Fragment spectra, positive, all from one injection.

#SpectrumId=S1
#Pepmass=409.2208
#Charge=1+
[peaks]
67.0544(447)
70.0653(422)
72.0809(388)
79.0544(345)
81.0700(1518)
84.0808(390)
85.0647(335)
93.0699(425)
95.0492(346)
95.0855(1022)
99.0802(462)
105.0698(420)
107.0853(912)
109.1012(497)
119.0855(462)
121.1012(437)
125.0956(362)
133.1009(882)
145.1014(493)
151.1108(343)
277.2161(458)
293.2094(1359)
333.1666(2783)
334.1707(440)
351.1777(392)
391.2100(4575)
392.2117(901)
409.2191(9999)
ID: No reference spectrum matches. Tentative formulas, best first: C20H34NaO7+ (87% of fragment height); C21H30N4NaO3+ (91% of fragment height). Losses from the precursor: H2O to 391.2100. Low-mass fragments fit 145.1014 C11H13+, 133.1009 C10H13+, 119.0855 C9H11+, 109.1012 C8H13+, 107.0853 C8H11+, 105.0698 C8H9+, 95.0855 C7H11+, 93.0699 C7H9+, 84.0808 C5H10N+, 81.0700 C6H9+, 79.0544 C6H7+, 72.0809 C4H10N+, 70.0653 C4H8N+, 67.0544 C5H7+. tR 198 s.

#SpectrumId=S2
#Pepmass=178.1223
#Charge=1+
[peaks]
58.0656(2031) [C3H8N+]
59.0734(155)
88.0216(147)
89.0384(155)
91.0542(1136) [C7H7+ (C4H9NO lost)]
117.0334(616)
119.0491(4858) [C8H7O+ (C3H9N lost)]
120.0523(412)
145.0282(2012)
146.0316(304)
149.0597(298)
178.1225(9999) [C11H16NO+ precursor]
ID: Ion C11H16NO+, likely [M]+ of C11H16NO; structure open. This scan alone may not settle the call. tR 202 s.
Ranked candidates for C11H16NO [M]+: 0.23 (3-formylphenyl)methyl-trimethylazanium, C[N+](C)(C)Cc1cccc(C=O)c1; 0.13 trimethyl(phenacyl)azanium, C[N+](C)(C)CC(=O)c1ccccc1; 0.08 (2-formylphenyl)methyl-trimethylazanium, C[N+](C)(C)Cc1ccccc1C=O; 0.03 (4-formylphenyl)methyl-trimethylazanium, C[N+](C)(C)Cc1ccc(C=O)cc1; 0.53 not listed

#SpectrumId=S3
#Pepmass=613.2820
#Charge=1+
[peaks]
81.0699(336)
107.0853(453) [C8H11+]
126.0218(4531) [C2H8NO3S+]
135.1170(313)
145.1012(387)
159.1166(550) [C12H15+]
185.1327(441) [C14H17+]
199.1477(825) [C15H19+]
208.0639(1166) [C7H14NO4S+]
209.1326(1559)
211.1481(347)
213.1641(529) [C16H21+]
227.1435(1356) [C16H19O+]
227.1783(607) [C17H23+]
241.1953(508) [C18H25+]
319.2413(2208)
320.2451(552)
337.2521(4050)
338.2544(1323)
462.2666(9999) [C22H40NO9+]
463.2701(3293)
480.2776(2602) [C22H42NO10+]
481.2814(970)
498.2880(1617)
499.2909(474)
516.2944(450)
ID: [M+NH4]+ of C26H45NO10S2; a weak lead is 3-Sulfocholyltaurine, CC(CCC(=O)NCCS(=O)(=O)O)C1CCC2C3C(O)CC4CC(OS(=O)(=O)O)CCC4(C)C3CC(O)C12C or something close to it. tR 204 s.
Ranked candidates for C26H45NO10S2 [M+NH4]+: 0.24 3-Sulfocholyltaurine, CC(CCC(=O)NCCS(=O)(=O)O)C1CCC2C3C(O)CC4CC(OS(=O)(=O)O)CCC4(C)C3CC(O)C12C; 0.14 CC(CCC(=O)NCCS(=O)(=O)O)C1CCC2C3C(OS(=O)(=O)O)CC4CC(O)CCC4(C)C3CC(O)C12C; 0.03 CC(CCC(=O)NCCS(=O)(=O)O)C1CCC2C3C(O)CC4CC(O)CCC4(C)C3CC(OS(=O)(=O)O)C12C (in silico); 0.59 not listed

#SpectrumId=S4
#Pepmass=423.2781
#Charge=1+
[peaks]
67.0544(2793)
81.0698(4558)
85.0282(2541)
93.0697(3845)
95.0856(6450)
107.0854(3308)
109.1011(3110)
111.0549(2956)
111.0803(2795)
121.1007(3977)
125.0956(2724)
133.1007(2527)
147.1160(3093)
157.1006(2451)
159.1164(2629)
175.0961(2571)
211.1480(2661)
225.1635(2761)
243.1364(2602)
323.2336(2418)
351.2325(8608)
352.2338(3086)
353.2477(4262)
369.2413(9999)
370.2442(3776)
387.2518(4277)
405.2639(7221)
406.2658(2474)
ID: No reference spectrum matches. No confident formula. Low-mass fragments fit 159.1164 C12H15+, 157.1006 C12H13+, 147.1160 C11H15+, 133.1007 C10H13+, 111.0549 C5H7N2O+, 109.1011 C8H13+, 107.0854 C8H11+, 95.0856 C7H11+, 93.0697 C7H9+, 85.0282 C4H5O2+, 81.0698 C6H9+, 67.0544 C5H7+. tR 206 s.

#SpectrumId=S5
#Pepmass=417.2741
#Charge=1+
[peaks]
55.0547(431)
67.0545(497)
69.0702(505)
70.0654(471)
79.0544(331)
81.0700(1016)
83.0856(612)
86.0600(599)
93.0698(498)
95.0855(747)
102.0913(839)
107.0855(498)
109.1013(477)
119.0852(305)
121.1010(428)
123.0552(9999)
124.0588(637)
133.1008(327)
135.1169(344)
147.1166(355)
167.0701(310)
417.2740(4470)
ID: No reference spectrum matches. Tentative formulas, best first: C24H37N2O4+ (95% of fragment height). Low-mass fragments fit 95.0855 C7H11+, 86.0600 C4H8NO+, 83.0856 C6H11+, 81.0700 C6H9+, 69.0702 C5H9+. tR 213 s.

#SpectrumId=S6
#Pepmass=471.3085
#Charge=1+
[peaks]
81.0700(2885) [C6H9+]
93.0700(1941) [C7H9+]
95.0855(3466) [C7H11+]
105.0701(2536) [C8H9+]
107.0854(3437) [C8H11+]
109.1012(2348) [C8H13+]
119.0855(4357) [C9H11+]
121.1010(2749)
131.0854(2783) [C10H11+]
133.1009(3718) [C10H13+]
135.1169(1878) [C10H15+]
140.0679(2037)
145.1011(4174) [C11H13+]
147.1167(2522) [C11H15+]
157.1011(2522) [C12H13+]
159.1169(4755) [C12H15+]
161.0960(1418) [C11H13O+]
161.1324(9999) [C12H17+]
171.1168(2844) [C13H15+]
173.1325(4255) [C13H17+]
175.1478(2479) [C13H19+]
177.0914(1523) [C11H13O2+]
185.1325(1771) [C14H17+]
187.1485(1794) [C14H19+]
205.1216(1666) [C13H17O2+]
429.2587(2639)
430.2614(1429)
453.2972(1492) [C29H41O4+ (H2O lost)]
ID: Ion C29H43O5+, likely [M+H]+ of C29H42O5; structure open. tR 214 s.

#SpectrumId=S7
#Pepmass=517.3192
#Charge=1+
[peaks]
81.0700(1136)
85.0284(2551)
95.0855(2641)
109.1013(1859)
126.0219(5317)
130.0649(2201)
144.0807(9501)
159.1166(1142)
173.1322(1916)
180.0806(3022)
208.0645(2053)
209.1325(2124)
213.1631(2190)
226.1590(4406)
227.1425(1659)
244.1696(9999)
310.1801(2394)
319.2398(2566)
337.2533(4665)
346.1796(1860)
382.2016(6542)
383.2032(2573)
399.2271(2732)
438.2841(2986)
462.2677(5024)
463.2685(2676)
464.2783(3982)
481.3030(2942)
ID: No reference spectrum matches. No confident formula. Low-mass fragments fit 173.1322 C13H17+, 159.1166 C12H15+, 144.0807 C10H10N+, 130.0649 C9H8N+, 109.1013 C8H13+, 95.0855 C7H11+, 85.0284 C4H5O2+, 81.0700 C6H9+. Possible markers: 130.0649 (indole methylene). tR 218 s.

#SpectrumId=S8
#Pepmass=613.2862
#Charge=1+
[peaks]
81.0700(312)
95.0854(302)
119.0854(303)
126.0219(4177) [C2H8NO3S+]
133.1007(547) [C10H13+]
145.1008(577) [C11H13+]
157.1011(544) [C12H13+]
159.1170(719) [C12H15+]
177.0549(311)
181.0491(685) [C9H9O4+]
199.1481(792) [C15H19+]
204.0866(331)
208.0639(1100) [C7H14NO4S+]
209.1328(1252)
213.1635(690) [C16H21+]
227.1427(1800) [C16H19O+]
227.1799(757) [C17H23+]
319.2417(2057)
320.2443(566)
337.2521(5175)
338.2569(1209)
462.2668(9999) [C22H40NO9+]
463.2705(3674)
480.2766(2925)
481.2798(903)
498.2878(1864)
516.2971(311)
ID: [M+NH4]+ of C26H45NO10S2; a weak lead is 3-Sulfocholyltaurine, CC(CCC(=O)NCCS(=O)(=O)O)C1CCC2C3C(O)CC4CC(OS(=O)(=O)O)CCC4(C)C3CC(O)C12C or something close to it. tR 226 s.
Ranked candidates for C26H45NO10S2 [M+NH4]+: 0.24 3-Sulfocholyltaurine, CC(CCC(=O)NCCS(=O)(=O)O)C1CCC2C3C(O)CC4CC(OS(=O)(=O)O)CCC4(C)C3CC(O)C12C; 0.14 CC(CCC(=O)NCCS(=O)(=O)O)C1CCC2C3C(OS(=O)(=O)O)CC4CC(O)CCC4(C)C3CC(O)C12C; 0.03 CC(CCC(=O)NCCS(=O)(=O)O)C1CCC2C3C(O)CC4CC(O)CCC4(C)C3CC(OS(=O)(=O)O)C12C (in silico); 0.59 not listed

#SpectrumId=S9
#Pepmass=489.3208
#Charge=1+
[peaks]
81.0700(2348) [C6H9+]
93.0700(1869) [C7H9+]
95.0854(3152) [C7H11+]
98.0601(1775)
105.0697(1488) [C8H9+]
107.0854(2722) [C8H11+]
109.1008(1780) [C8H13+]
119.0853(2384) [C9H11+]
121.1010(2120)
131.0853(1280) [C10H11+]
133.1009(2214) [C10H13+]
135.1170(2025) [C10H15+]
144.0654(9999)
145.1010(2944) [C11H13+]
147.1168(2459) [C11H15+]
149.0957(2026) [C10H13O+]
149.1325(1390) [C11H17+]
157.1010(1809) [C12H13+]
159.1169(2812) [C12H15+]
161.1327(1878) [C12H17+]
171.1165(1614) [C13H15+]
173.1325(2495) [C13H17+]
175.1483(2805) [C13H19+]
185.1322(2428) [C14H17+]
187.1475(1924) [C14H19+]
199.1475(1826) [C15H19+]
355.2624(1276) [C24H35O2+]
489.3218(1543) [C29H45O6+ precursor]
ID: Tentative composition C29H45O6+. tR 228 s.

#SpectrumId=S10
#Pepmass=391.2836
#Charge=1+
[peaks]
81.0699(1712) [C6H9+]
93.0698(731) [C7H9+]
95.0854(1330) [C7H11+]
99.0439(633) [C5H7O2+]
105.0698(1028) [C8H9+]
107.0854(1158) [C8H11+]
109.1011(1163) [C8H13+]
119.0854(920) [C9H11+]
121.1010(1077)
131.0854(688) [C10H11+]
133.1010(1218) [C10H13+]
135.1166(1228) [C10H15+]
145.1010(1300) [C11H13+]
147.1166(1781) [C11H15+]
149.1324(782) [C11H17+]
159.1167(3762) [C12H15+]
161.1323(1999) [C12H17+]
173.1323(1454) [C13H17+]
175.1479(817) [C13H19+]
185.1322(782) [C14H17+]
199.1478(1178) [C15H19+]
207.1377(669) [C13H19O2+]
213.1635(1289) [C16H21+]
319.2413(742) [C24H31+ (H8O4 lost)]
337.2519(1523) [C24H33O+ (3 H2O lost)]
355.2629(9999) [C24H35O2+ (2 H2O lost)]
356.2662(2915)
373.2735(2097) [C24H37O3+ (H2O lost)]
ID: [M+H-H2O]+ of C24H40O5; probably cholic acid, CC(CCC(=O)O)C1CCC2C3C(O)CC4CC(O)CCC4(C)C3CC(O)C12C or a near isomer. tR 232 s.
Ranked candidates: 0.35 cholic acid, CC(CCC(=O)O)C1CCC2C3C(O)CC4CC(O)CCC4(C)C3CC(O)C12C as [M+H-H2O]+; 0.04 CC(CCC(=O)O)C1CCC2C3CCC4CC(O)CCC4(C)C34OC4CC12C as [M+H]+; 0.04 3beta-Hydroxy-11-oxo-5beta-cholan-24-oic Acid, CC(CCC(=O)O)C1CCC2C3CCC4CC(O)CCC4(C)C3C(=O)CC12C as [M+H]+; 0.04 CC(CCC(=O)O)C1CCC2C3C(O)CC4CC(O)CCC4(C)C3C(O)CC12C as [M+H-H2O]+; 0.04 3alpha,12alpha,15alpha-Trihydroxy-5beta-cholan-24-oic Acid, CC(CCC(=O)O)C1CC(O)C2C3CCC4CC(O)CCC4(C)C3CC(O)C12C as [M+H-H2O]+; 0.49 not listed

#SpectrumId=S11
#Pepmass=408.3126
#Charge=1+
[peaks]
81.0712(1078)
95.0868(989)
105.0711(562)
107.0868(759)
109.1012(577) [C8H13+]
119.0855(611) [C9H11+]
121.1010(623)
131.0854(549) [C10H11+]
133.1011(812) [C10H13+]
135.1167(647) [C10H15+]
145.1011(989) [C11H13+]
147.1168(949) [C11H15+]
157.1012(673) [C12H13+]
159.1168(1860) [C12H15+]
161.1325(990) [C12H17+]
173.1323(643) [C13H17+]
185.1323(524) [C14H17+]
199.1478(699) [C15H19+]
213.1635(1075) [C16H21+]
319.2417(676) [C24H31+ (H11NO4 lost)]
337.2520(1071) [C24H33O+ (H9NO3 lost)]
353.2473(1528)
354.2460(540)
355.2630(9999) [C24H35O2+ (2 H2O + NH3 lost)]
356.2666(1985)
371.2577(1015)
373.2733(2422) [C24H37O3+ (H2O + NH3 lost)]
374.2769(676)
ID: [M+NH4]+ of C24H38O4; a weak lead is 7alpha-hydroxy-3-oxo-5beta-cholan-24-oate, CC(CCC(=O)O)C1CCC2C3C(O)CC4CC(=O)CCC4(C)C3CCC12C or something close to it. This scan alone may not settle the call. tR 233 s.
Ranked candidates for C24H38O4 [M+NH4]+: 0.25 Apocholic acid, CC(CCC(=O)O)C1CCC2=C3CCC4CC(O)CCC4(C)C3CC(O)C21C; 0.08 7alpha-hydroxy-3-oxo-5beta-cholan-24-oate, CC(CCC(=O)O)C1CCC2C3C(O)CC4CC(=O)CCC4(C)C3CCC12C; 0.67 not listed

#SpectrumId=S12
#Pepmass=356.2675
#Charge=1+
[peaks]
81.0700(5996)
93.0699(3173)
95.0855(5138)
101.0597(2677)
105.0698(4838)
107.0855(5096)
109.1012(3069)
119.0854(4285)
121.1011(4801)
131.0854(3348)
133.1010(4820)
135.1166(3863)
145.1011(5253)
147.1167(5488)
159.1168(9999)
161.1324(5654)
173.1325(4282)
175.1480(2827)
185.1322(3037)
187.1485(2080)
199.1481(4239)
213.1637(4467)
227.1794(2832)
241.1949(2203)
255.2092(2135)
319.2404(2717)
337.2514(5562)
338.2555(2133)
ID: Ion C24H35O2+, likely [M+H-2H2O]+ of C24H38O4; structure open. What was isolated is the M+1 isotope of that ion. tR 239 s.

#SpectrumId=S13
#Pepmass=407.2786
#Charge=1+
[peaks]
81.0699(763) [C6H9+]
107.0854(1050) [C8H11+]
119.0854(760) [C9H11+]
133.1010(762) [C10H13+]
145.1009(1330) [C11H13+]
147.1166(1319) [C11H15+]
159.1167(1300) [C12H15+]
161.1324(903) [C12H17+]
197.1322(998) [C15H17+]
199.1477(1374) [C15H19+]
209.1322(786) [C16H17+]
211.1479(771) [C16H19+]
213.1635(2724) [C16H21+]
227.1433(997)
231.1740(1086) [C16H23O+]
243.1375(2837)
245.1533(1283) [C16H21O2+]
307.2409(2705) [C23H31+]
313.2151(776) [C21H29O2+ (C3H10O3 lost)]
325.2516(1240) [C23H33O+ (CH6O4 lost)]
335.2360(2088) [C24H31O+ (H8O4 lost)]
353.2472(8173) [C24H33O2+ (3 H2O lost)]
354.2505(2307)
355.2628(9999)
371.2576(4111) [C24H35O3+ (2 H2O lost)]
372.2611(1161)
373.2732(3230)
389.2682(1391) [C24H37O4+ (H2O lost)]
ID: Composition C24H39O5+; not identified further. tR 245 s.

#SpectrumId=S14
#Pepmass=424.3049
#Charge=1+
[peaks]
81.0700(548) [C6H9+]
95.0856(873) [C7H11+]
101.0597(486) [C5H9O2+]
105.0699(451) [C8H9+]
107.0855(624) [C8H11+]
109.1012(448) [C8H13+]
121.1011(521)
145.1012(663) [C11H13+]
147.1169(629) [C11H15+]
157.1014(632) [C12H13+]
159.1169(875) [C12H15+]
185.1324(491) [C14H17+]
197.1328(567) [C15H17+]
211.1483(517) [C16H19+]
225.1642(432) [C17H21+]
245.1534(790)
253.1936(499)
259.1690(475)
271.1685(496)
335.2366(1384) [C24H31O+ (H11NO4 lost)]
336.2390(478)
353.2475(9999) [C24H33O2+ (H9NO3 lost)]
354.2511(2942)
371.2580(9765) [C24H35O3+ (2 H2O + NH3 lost)]
372.2615(2873)
389.2686(1795) [C24H37O4+ (H2O + NH3 lost)]
390.2725(581)
404.2135(892)
ID: [M+NH4]+ of C24H38O5; probably 3-Dehydrocholic acid, CC(CCC(=O)O)C1CCC2C3C(O)CC4CC(=O)CCC4(C)C3CC(O)C12C or a near isomer. tR 248 s.
Ranked candidates for C24H38O5 [M+NH4]+: 0.38 3-Dehydrocholic acid, CC(CCC(=O)O)C1CCC2C3C(O)CC4CC(=O)CCC4(C)C3CC(O)C12C; 0.62 not listed

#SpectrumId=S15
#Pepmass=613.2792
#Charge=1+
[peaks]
95.0855(534) [C7H11+]
107.0854(481) [C8H11+]
126.0220(3994) [C2H8NO3S+]
133.1011(411) [C10H13+]
135.1166(423) [C10H15+]
140.0673(496)
147.1170(434) [C11H15+]
159.1166(522) [C12H15+]
161.1322(428) [C12H17+]
185.1323(419) [C14H17+]
199.1481(455) [C15H19+]
208.0634(1460) [C7H14NO4S+]
209.1328(1733)
213.1639(614) [C16H21+]
227.1429(1699) [C16H19O+]
227.1800(592) [C17H23+]
241.1949(987) [C18H25+]
319.2415(3386)
320.2455(424)
337.2521(4838)
338.2551(1661)
447.3440(439) [C23H47N2O6+]
462.2059(507)
462.2674(9999)
463.2695(3481)
480.2782(3589)
481.2817(1241)
498.2909(1977) [C23H48NO6S2+]
ID: [M+NH4]+ of C26H45NO10S2; a weak lead is 3-Sulfocholyltaurine, CC(CCC(=O)NCCS(=O)(=O)O)C1CCC2C3C(O)CC4CC(OS(=O)(=O)O)CCC4(C)C3CC(O)C12C or something close to it. Likely class: Steroids and steroid derivatives. tR 250 s.
Ranked candidates for C26H45NO10S2 [M+NH4]+: 0.24 3-Sulfocholyltaurine, CC(CCC(=O)NCCS(=O)(=O)O)C1CCC2C3C(O)CC4CC(OS(=O)(=O)O)CCC4(C)C3CC(O)C12C; 0.14 CC(CCC(=O)NCCS(=O)(=O)O)C1CCC2C3C(OS(=O)(=O)O)CC4CC(O)CCC4(C)C3CC(O)C12C; 0.03 CC(CCC(=O)NCCS(=O)(=O)O)C1CCC2C3C(O)CC4CC(O)CCC4(C)C3CC(OS(=O)(=O)O)C12C (in silico); 0.59 not listed

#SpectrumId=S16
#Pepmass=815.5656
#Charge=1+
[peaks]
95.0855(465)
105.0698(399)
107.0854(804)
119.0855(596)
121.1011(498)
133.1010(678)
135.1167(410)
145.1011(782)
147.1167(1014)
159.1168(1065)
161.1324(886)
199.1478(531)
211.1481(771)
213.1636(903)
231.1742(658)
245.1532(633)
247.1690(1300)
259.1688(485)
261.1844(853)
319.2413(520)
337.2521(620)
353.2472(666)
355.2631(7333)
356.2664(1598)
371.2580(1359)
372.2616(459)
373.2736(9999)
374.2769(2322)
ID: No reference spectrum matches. No confident formula. Low-mass fragments fit 161.1324 C12H17+, 159.1168 C12H15+, 147.1167 C11H15+, 145.1011 C11H13+, 133.1010 C10H13+, 119.0855 C9H11+, 107.0854 C8H11+. tR 254 s.

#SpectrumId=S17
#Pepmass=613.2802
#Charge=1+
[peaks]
81.0703(644) [C6H9+]
93.0698(371)
95.0853(448) [C7H11+]
105.0698(382)
107.0852(398)
121.1003(397)
126.0219(3664) [C2H8NO3S+]
140.0683(1340)
145.1006(354)
159.1171(623) [C12H15+]
187.1486(415) [C14H19+]
199.1476(541) [C15H19+]
208.0636(1588) [C7H14NO4S+]
209.1328(1496)
227.1429(596) [C16H19O+]
241.1947(620) [C18H25+]
319.2412(2340)
327.7420(360)
337.2516(4521)
338.2562(663)
353.0757(364)
388.9991(341)
462.2671(9999) [C22H40NO9+]
463.2718(3371)
480.2791(3159)
481.2794(622)
498.2910(2191) [C23H48NO6S2+]
499.2877(549)
ID: [M+NH4]+ of C26H45NO10S2; a weak lead is 3-Sulfocholyltaurine, CC(CCC(=O)NCCS(=O)(=O)O)C1CCC2C3C(O)CC4CC(OS(=O)(=O)O)CCC4(C)C3CC(O)C12C or something close to it. tR 268 s.
Ranked candidates for C26H45NO10S2 [M+NH4]+: 0.24 3-Sulfocholyltaurine, CC(CCC(=O)NCCS(=O)(=O)O)C1CCC2C3C(O)CC4CC(OS(=O)(=O)O)CCC4(C)C3CC(O)C12C; 0.14 CC(CCC(=O)NCCS(=O)(=O)O)C1CCC2C3C(OS(=O)(=O)O)CC4CC(O)CCC4(C)C3CC(O)C12C; 0.03 CC(CCC(=O)NCCS(=O)(=O)O)C1CCC2C3C(O)CC4CC(O)CCC4(C)C3CC(OS(=O)(=O)O)C12C (in silico); 0.59 not listed

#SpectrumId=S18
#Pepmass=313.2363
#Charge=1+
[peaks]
55.0546(2097) [C4H7+]
67.0546(5268) [C5H7+]
69.0702(4543) [C5H9+]
71.0494(3230) [C4H7O+]
79.0545(3156) [C6H7+]
81.0701(8329) [C6H9+]
83.0856(4145) [C6H11+]
91.0544(2063) [C7H7+]
93.0699(6674) [C7H9+]
95.0856(9042) [C7H11+]
97.0648(2815) [C6H9O+]
105.0699(1952) [C8H9+]
107.0855(5854) [C8H11+]
109.1012(4653) [C8H13+]
111.0803(2369) [C7H11O+]
119.0856(3269) [C9H11+]
121.1011(7094)
131.0860(2154) [C10H11+]
133.1011(3996) [C10H13+]
135.1166(5497) [C10H15+]
145.1009(2224) [C11H13+]
147.1168(3891) [C11H15+]
149.1324(4033) [C11H17+]
161.1325(2348) [C12H17+]
173.1325(3088)
268.0964(9999)
277.2157(8886) [C18H29O2+ (2 H2O lost)]
286.1069(2561)
ID: Composition C18H33O4+; not identified further. tR 278 s.

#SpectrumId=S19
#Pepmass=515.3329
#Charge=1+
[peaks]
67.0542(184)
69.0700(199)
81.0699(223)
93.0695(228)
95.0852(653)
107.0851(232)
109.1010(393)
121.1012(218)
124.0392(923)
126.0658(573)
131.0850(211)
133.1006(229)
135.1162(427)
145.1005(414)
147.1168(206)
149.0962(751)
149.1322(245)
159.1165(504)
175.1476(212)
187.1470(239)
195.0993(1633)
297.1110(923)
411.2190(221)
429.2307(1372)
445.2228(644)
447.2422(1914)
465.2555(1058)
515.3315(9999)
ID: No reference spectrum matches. No confident formula. Low-mass fragments fit 159.1165 C12H15+, 149.1322 C11H17+, 147.1168 C11H15+, 145.1005 C11H13+, 135.1162 C10H15+, 133.1006 C10H13+, 131.0850 C10H11+, 126.0658 C5H8N3O+, 109.1010 C8H13+, 107.0851 C8H11+, 95.0852 C7H11+, 93.0695 C7H9+, 81.0699 C6H9+, 69.0700 C5H9+, 67.0542 C5H7+. tR 289 s.

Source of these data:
Organism or sample type: Mus musculus
Mass spectrometer: Q Exactive
Method: C18 UHPLC, Q Exactive, positive mode
Strain: C57BL/6N
Material: feces
Dataset: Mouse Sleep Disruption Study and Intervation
